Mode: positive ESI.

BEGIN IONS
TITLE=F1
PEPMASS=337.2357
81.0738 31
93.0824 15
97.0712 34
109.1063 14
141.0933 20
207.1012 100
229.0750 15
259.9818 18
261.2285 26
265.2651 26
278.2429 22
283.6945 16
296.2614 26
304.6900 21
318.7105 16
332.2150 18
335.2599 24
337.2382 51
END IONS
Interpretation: Tentative composition C20H33O4+. A better scan would help confirm this. Observed at 372 s.

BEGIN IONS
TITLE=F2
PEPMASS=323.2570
85.1061 4
93.0744 3
97.1058 2
111.1227 2
129.0940 3
135.1199 3
139.1149 4
151.1512 2
163.1523 2
171.1401 2
181.1660 2
213.1865 4 C13H25O2+
247.2457 6
265.2525 10 C18H33O+ (loss of C2H2O2)
283.2621 22
284.2708 4
321.2050 2
323.2563 100 precursor
END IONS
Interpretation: Tentative composition C20H35O3+. Estimated probability 0.55. Observed at 381 s.

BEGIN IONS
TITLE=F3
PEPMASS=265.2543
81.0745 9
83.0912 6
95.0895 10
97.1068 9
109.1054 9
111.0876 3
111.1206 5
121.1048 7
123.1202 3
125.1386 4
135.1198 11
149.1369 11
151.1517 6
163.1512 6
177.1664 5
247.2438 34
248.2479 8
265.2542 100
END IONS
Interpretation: Tentative composition C18H33O+. A better scan would help confirm this. Observed at 380 s.

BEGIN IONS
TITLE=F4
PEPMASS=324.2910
79.0596 4
93.0719 2
121.1032 3
135.1221 3
247.2454 6
248.2552 3
252.2728 8
264.2227 3
264.2703 100 C18H34N+ (loss of C2H4O2)
265.2726 22
282.2834 8
283.2864 2
293.1756 3
294.2780 7 C19H36NO+ (loss of CH2O)
306.2781 21 C20H36NO+ (loss of H2O)
307.2861 8
321.1856 3
324.2889 33 precursor
END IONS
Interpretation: Ion formula C20H38NO2+; adduct and structure open. A better scan would help confirm this. Estimated probability 0.96. Observed at 374 s.

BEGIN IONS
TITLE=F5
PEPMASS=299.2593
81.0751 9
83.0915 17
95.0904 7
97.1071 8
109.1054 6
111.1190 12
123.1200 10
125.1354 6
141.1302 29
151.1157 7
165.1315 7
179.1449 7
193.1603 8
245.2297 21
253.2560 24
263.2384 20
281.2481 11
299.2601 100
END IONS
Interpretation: Tentative composition C18H35O3+. A better scan would help confirm this. Observed at 388 s.

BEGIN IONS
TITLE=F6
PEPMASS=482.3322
83.0909 9
104.1125 28
135.1213 8
184.0775 18
310.3175 9
313.2742 16 C19H37O3+
327.2031 7
339.2930 15
340.2982 8 C24H38N+
341.2690 10 C20H37O4+
341.3056 100 C21H41O3+
342.3137 17
355.2154 10
449.2660 9
464.3053 11
479.3383 10
480.3435 26
480.4031 8
END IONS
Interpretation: Tentative composition C27H48NO4S+. This spectrum alone may not be enough to confirm it. Estimated probability 0.54. Observed at 389 s.

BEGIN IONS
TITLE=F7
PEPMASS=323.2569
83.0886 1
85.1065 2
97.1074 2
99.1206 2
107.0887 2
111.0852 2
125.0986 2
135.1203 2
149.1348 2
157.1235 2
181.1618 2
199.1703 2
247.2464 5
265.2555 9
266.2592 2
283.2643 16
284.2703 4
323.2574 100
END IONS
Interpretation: Ion formula C20H35O3+; adduct and structure open. A better scan would help confirm this. Observed at 379 s.

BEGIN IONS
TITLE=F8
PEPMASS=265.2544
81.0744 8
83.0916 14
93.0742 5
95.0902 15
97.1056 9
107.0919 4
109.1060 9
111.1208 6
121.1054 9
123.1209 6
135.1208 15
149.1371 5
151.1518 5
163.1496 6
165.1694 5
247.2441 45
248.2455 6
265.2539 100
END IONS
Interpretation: Ion formula C18H33O+; adduct and structure open. A better scan would help confirm this. Observed at 379 s.

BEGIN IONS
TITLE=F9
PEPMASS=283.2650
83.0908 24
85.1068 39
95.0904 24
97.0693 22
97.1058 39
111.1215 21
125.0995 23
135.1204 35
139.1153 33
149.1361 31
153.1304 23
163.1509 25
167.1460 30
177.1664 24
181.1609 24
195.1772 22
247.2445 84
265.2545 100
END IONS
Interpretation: Ion formula C18H35O2+; adduct and structure open. A better scan would help confirm this. Much of the strong signal is not assigned to this ion. Observed at 378 s.

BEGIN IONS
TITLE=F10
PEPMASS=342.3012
76.0435 4
79.0589 3
85.1061 3
93.0772 4
121.1077 4
251.2305 2
252.2696 14 C17H34N+ (loss of C3H6O3)
264.2706 100 C18H34N+ (loss of C2H6O3)
265.2730 12
282.2861 9
283.2823 2
294.2766 5
295.2853 4
306.2816 20 C20H36NO+ (loss of 2 H2O)
324.2893 8 C20H38NO2+ (loss of H2O)
325.2916 6
326.2714 6 C19H36NO3+ (loss of CH4)
342.3033 3 precursor
END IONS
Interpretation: A weak lead: Cer 20:1;O2, C20H39NO3, [M+H]+. A better scan would help confirm this. Estimated probability 0.66. Observed at 375 s.

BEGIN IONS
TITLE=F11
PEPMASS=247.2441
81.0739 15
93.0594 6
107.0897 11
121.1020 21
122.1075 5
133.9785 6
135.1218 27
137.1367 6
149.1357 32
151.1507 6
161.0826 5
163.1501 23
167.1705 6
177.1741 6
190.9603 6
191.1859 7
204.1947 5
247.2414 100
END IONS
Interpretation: Tentative composition C18H31+. A better scan would help confirm this. Observed at 381 s.

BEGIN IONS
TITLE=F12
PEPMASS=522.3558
86.1005 3
104.1124 34
125.0022 5
155.0164 3
184.0759 100 C12H10NO+
185.0793 5
199.0377 2
258.1122 3
341.3117 5
348.3610 9 C24H46N+
349.3711 2
366.3725 2
503.3863 2
504.3457 5 C26H51NO6P+ (loss of H2O)
519.3333 2
520.3392 5
520.3782 17
522.3548 78 precursor
END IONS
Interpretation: Ion formula C26H53NO7P+; adduct and structure open. A better scan would help confirm this. Estimated probability 0.98. Observed at 375 s.

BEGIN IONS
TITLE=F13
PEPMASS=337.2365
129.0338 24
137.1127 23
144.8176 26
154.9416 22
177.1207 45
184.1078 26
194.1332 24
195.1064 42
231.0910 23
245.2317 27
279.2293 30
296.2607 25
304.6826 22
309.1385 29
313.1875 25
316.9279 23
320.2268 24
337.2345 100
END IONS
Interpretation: Tentative composition C20H33O4+. A better scan would help confirm this. Observed at 369 s.

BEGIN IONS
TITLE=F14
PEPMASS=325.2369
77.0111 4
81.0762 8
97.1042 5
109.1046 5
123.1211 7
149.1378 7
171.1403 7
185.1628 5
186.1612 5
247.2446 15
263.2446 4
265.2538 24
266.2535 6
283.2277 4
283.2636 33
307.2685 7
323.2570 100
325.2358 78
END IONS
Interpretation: Ion formula C17H34NaO4+; adduct and structure open. This ion alone may not settle the call. Observed at 382 s.

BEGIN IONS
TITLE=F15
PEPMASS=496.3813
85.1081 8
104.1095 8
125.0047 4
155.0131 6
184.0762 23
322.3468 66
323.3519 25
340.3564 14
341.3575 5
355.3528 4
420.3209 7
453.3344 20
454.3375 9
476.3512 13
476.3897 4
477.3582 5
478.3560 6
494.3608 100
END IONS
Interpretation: Formula candidates: C32H50NO3+, score 0.40. Observed at 388 s.

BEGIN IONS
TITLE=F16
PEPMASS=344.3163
85.1052 6
95.0913 7
102.0562 4 C4H8NO2+
119.0894 7
123.1210 6
136.0800 4
143.1085 4
238.7329 5
249.2459 4
254.2917 7
266.2838 12 C18H36N+ (loss of C2H6O3)
267.2908 7
284.2917 14
308.2954 15 C20H38NO+ (loss of 2 H2O)
309.2693 5
326.3079 100 C20H40NO2+ (loss of H2O)
327.3125 33
344.3184 39 precursor
END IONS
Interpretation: A weak lead: Cer 20:0;O2, C20H41NO3, [M+H]+. Estimated probability 0.56. Observed at 387 s.

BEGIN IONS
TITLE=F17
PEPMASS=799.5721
245.1533 14 C16H21O2+
252.2712 12
264.2762 16
337.2508 10 C24H33O+
355.2626 100 C24H35O2+
356.2696 25
357.2538 11
373.2748 18 C24H37O3+
500.9363 12
538.5244 23
598.3229 11
602.5844 10
727.4985 14
728.5303 9
764.5400 12
781.5637 14 C48H77O8+ (loss of H2O)
782.5904 13
782.6420 11
END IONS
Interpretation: Tentative composition C48H79O9+. A better scan would help confirm this. Estimated probability 0.72. Observed at 391 s.
Structure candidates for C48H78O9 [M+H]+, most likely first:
  CC(CCC(=O)OC1CCC2(C)C(C1)CC(O)C1C2CC(O)C2(C)C(C(C)CCC(=O)O)CCC12)C1CCC2C3C(O)CC4CC(O)CCC4(C)C3CC(O)C12C (27%)
  CC(CCC(=O)OC(=O)CCC(C)C1CCC2C3C(O)CC4CC(O)CCC4(C)C3CC(O)C12C)C1CCC2C3C(O)CC4CC(O)CCC4(C)C3CC(O)C12C (6%)
  something else (67%)

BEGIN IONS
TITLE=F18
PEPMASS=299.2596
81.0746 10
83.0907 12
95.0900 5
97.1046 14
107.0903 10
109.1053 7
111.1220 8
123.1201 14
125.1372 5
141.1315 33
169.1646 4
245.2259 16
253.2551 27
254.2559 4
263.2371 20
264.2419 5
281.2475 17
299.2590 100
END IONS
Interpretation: Ion formula C18H35O3+; adduct and structure open. A better scan would help confirm this. Observed at 389 s.

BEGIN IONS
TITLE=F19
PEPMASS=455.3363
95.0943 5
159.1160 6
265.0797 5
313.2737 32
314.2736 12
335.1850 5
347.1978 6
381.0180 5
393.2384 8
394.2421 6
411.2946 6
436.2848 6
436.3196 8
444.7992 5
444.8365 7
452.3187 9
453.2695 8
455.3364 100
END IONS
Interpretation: Tentative composition C24H48NaO6+. A better scan would help confirm this. Observed at 384 s.

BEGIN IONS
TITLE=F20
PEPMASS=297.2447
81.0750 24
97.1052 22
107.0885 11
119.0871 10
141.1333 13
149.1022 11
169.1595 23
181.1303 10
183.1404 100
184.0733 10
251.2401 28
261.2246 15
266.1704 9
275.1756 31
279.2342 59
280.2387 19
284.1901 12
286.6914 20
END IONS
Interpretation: Ion formula C18H33O3+; adduct and structure open. A better scan would help confirm this. Much of the strong signal is not assigned to this ion. Observed at 373 s.

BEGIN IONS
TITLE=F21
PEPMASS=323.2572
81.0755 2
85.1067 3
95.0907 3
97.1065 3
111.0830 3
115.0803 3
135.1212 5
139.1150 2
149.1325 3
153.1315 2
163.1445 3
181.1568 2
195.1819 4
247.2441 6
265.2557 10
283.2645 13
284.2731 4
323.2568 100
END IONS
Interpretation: Tentative composition C20H35O3+. Observed at 378 s.

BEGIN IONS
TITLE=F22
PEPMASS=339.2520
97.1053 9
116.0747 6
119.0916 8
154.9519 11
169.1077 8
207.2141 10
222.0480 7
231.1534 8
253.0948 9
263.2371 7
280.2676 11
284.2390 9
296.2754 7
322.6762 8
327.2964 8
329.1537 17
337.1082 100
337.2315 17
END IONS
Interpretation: Tentative composition C18H36NaO4+. A better scan would help confirm this. Much of the strong signal is not assigned to this ion. Observed at 391 s.

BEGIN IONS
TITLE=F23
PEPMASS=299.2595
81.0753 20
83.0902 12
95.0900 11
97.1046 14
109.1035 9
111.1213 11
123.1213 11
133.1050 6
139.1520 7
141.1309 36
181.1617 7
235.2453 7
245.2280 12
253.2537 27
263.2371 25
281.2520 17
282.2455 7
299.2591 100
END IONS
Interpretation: Ion formula C18H35O3+; adduct and structure open. A better scan would help confirm this. Observed at 390 s.

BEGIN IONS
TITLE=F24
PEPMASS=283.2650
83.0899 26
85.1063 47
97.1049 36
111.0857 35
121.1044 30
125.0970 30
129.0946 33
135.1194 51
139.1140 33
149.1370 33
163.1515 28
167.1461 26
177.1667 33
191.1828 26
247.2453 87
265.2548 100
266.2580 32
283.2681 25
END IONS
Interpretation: Ion formula C18H35O2+; adduct and structure open. A better scan would help confirm this. Much of the strong signal is not assigned to this ion. Observed at 377 s.

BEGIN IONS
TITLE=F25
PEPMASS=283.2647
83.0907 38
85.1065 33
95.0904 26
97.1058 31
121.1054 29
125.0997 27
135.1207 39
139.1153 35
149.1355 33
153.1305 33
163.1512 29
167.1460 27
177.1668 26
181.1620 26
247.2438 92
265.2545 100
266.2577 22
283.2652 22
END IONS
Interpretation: Likely the lipid FA 18:1 (C18H34O2, [M+H]+). Much of the strong signal is not assigned to this ion. Observed at 380 s.

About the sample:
Source: Homo sapiens
Instrument: impact
Study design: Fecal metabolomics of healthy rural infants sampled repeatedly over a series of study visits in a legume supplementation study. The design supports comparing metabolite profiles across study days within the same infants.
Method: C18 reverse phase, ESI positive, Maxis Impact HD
Material: feces
Time: day 6
Clinical group: healthy
Extract: ethanol-water (9:1)
Dataset: Malawi Legume Study
Repository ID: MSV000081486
